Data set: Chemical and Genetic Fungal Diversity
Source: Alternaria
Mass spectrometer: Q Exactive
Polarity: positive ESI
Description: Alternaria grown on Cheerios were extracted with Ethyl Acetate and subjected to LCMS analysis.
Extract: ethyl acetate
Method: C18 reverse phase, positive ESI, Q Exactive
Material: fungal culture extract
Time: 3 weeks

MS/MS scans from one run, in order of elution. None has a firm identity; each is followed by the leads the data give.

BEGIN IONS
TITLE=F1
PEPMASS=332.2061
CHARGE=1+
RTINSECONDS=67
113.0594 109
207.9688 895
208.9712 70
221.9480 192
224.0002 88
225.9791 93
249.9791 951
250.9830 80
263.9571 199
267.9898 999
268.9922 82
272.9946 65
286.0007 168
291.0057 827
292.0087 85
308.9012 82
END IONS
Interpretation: Tentative composition C16H30NO6+. This scan alone may not settle the call. Some main peaks are unassigned, so the spectrum may be mixed.

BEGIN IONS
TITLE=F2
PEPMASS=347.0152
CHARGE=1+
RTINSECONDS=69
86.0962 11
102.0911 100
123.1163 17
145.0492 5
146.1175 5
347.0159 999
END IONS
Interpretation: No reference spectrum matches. Formula: undetermined. Small ions: 146.1175 C7H16NO2+, 145.0492 C6H9O4+, 123.1163 C9H15+, 102.0911 C5H12NO+, 86.0962 C5H12N+.

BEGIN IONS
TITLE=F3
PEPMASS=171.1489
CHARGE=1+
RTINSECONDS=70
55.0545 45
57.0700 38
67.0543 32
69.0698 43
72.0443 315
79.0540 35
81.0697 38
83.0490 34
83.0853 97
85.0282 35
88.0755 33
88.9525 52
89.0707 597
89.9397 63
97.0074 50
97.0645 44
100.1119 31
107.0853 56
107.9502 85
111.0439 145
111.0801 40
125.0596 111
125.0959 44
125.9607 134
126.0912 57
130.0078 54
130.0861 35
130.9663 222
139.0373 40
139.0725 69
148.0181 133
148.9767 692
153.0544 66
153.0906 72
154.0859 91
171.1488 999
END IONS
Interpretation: Tentative composition C9H19N2O+.
